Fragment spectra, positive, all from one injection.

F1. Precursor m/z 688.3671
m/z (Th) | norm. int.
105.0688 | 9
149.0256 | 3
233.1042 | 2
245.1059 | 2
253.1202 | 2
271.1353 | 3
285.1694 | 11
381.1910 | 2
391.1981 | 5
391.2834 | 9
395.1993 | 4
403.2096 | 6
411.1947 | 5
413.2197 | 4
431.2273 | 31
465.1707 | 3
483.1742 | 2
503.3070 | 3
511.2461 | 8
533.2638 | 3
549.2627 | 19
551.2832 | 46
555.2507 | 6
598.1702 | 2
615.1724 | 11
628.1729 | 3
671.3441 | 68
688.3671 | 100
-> Precursor loses NH3 to 671.3441. RT 3.7 min.

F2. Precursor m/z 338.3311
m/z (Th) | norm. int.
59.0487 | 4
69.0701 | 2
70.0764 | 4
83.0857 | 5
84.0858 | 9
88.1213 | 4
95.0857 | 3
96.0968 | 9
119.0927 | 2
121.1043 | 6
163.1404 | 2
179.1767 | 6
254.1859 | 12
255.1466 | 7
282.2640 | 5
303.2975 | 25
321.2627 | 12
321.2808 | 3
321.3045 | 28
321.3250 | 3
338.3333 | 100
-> Precursor loses NH3 to 321.3045. Fragments with one fitting formula: 95.0857 C7H11+, 83.0857 C6H11+, 69.0701 C5H9+, 59.0487 C3H7O+. RT 3.9 min.

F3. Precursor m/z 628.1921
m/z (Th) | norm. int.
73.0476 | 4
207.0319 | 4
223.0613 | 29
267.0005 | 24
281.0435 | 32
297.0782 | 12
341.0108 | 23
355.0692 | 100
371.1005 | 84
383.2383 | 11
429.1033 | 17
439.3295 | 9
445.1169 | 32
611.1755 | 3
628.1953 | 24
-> Reads as siloxane background ion. RT 4.1 min.

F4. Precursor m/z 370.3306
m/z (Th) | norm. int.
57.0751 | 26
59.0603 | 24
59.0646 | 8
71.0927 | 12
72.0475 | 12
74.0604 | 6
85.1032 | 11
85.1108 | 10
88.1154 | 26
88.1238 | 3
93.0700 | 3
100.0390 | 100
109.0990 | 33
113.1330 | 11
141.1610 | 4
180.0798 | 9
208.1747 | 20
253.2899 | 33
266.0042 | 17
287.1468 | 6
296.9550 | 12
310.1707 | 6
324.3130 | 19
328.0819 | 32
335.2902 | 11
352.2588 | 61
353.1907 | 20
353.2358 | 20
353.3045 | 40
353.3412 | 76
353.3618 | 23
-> Precursor loses NH3 to 353.3045. Fragments with one fitting formula: 113.1330 C8H17+, 100.0390 C4H6NO2+, 74.0604 C3H8NO+, 59.0603 C2H7N2+. RT 4.3 min.

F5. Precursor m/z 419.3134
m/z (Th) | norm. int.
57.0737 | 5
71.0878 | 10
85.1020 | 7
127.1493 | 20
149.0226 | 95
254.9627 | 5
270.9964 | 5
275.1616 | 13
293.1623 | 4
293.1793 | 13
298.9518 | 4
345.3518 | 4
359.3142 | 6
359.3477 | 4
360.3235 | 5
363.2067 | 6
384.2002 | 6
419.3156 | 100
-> C26H43O4+; most likely C26H42O4 as [M+H]+. No structure assigned. Class: Benzene and substituted derivatives. A better scan would help confirm this. RT 4.5 min.
Possible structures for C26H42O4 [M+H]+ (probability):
- Diisononyl phthalate, CC(C)CCCCCCOC(=O)c1ccccc1C(=O)OCCCCCCC(C)C: 21%
- Bis(3,5,5-trimethylhexyl) phthalate, CC(CCOC(=O)c1ccccc1C(=O)OCCC(C)CC(C)(C)C)CC(C)(C)C: 9%
- bis(4,6-dimethylheptyl) benzene-1,2-dicarboxylate, CC(C)CC(C)CCCOC(=O)c1ccccc1C(=O)OCCCC(C)CC(C)C: 4%
- bis(4,5,5-trimethylhexyl) benzene-1,2-dicarboxylate, CC(CCCOC(=O)c1ccccc1C(=O)OCCCC(C)C(C)(C)C)C(C)(C)C: 3%
- something else: 63%
Peak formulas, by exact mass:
- 85.1020 C6H13+
- 149.0226 C8H5O3+
- 419.3156 precursor

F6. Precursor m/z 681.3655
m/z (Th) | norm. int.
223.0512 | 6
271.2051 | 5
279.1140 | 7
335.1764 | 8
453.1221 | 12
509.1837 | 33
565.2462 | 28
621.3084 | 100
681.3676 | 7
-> Tentative formulas, best first: C30H58NaO15+ 0.09. RT 4.8 min.

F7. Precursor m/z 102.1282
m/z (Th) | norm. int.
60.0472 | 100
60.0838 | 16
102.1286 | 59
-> Tentative composition C6H16N+. Much of the strong signal is not assigned to this ion. RT 5.0 min.

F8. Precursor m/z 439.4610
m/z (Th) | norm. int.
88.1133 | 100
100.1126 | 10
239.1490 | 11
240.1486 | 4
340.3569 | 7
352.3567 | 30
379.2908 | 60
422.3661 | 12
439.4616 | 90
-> Tentative composition C28H59N2O+. A better scan would help confirm this. RT 5.3 min.

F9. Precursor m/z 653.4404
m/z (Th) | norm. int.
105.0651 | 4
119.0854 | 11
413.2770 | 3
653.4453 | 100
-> Tentative composition C40H61O7+. This ion alone may not settle the call. RT 5.5 min.
Peak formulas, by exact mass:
- 119.0854 C9H11+
- 653.4453 precursor

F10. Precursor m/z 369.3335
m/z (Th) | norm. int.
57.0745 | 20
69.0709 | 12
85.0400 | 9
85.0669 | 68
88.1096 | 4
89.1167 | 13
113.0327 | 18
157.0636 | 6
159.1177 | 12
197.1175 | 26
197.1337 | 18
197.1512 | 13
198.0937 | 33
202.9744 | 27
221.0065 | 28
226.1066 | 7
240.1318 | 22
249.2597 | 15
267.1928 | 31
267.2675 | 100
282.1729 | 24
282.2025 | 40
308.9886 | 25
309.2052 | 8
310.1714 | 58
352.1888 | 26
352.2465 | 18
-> Fragments with one fitting formula: 159.1177 C12H15+, 85.0400 C3H5N2O+, 69.0709 C5H9+. RT 5.7 min.

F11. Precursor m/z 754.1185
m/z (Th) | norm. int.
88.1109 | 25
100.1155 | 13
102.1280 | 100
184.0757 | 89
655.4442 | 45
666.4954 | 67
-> Fragments with one fitting formula: 102.1280 C6H16N+, 88.1109 C5H14N+. RT 5.7 min.

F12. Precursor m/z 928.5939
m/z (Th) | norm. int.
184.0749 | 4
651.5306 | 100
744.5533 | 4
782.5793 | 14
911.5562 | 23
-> A weak lead: PI 40:6, C49H83O13P, [M+NH4]+. RT 5.9 min.

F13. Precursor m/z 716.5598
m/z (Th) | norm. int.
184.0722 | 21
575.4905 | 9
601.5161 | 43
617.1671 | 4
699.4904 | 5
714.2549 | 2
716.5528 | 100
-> Tentative formulas, best first: C40H79NO7P+ 0.64. The first would be C40H78NO7P as [M+H]+. Assuming C40H79NO7P+: assigned ions: 601.5161 C39H69O4+, 184.0722 C5H15NO4P+. RT 6.0 min.

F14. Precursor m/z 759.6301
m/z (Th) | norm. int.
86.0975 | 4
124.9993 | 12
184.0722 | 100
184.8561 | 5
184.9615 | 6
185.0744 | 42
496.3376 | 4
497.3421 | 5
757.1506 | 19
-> Likely the lipid SM 38:1;O2 (C43H87N2O6P, [M+H]+). A better scan would help confirm this. RT 6.2 min.
Peak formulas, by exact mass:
- 124.9993 C2H6O4P+
- 184.0722 C5H15NO4P+

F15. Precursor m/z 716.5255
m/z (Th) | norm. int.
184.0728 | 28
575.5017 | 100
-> Tentative composition C39H75NO8P+. A better scan would help confirm this. RT 6.3 min.
Peak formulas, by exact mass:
- 184.0728 C5H15NO4P+
- 575.5017 C37H67O4+

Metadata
Study organism: Homo sapiens
Data set: Metabolomics Workbench ST000708 - GNPS - Metabolic effects of weight reduction of very low energy diet vs dietary counseling
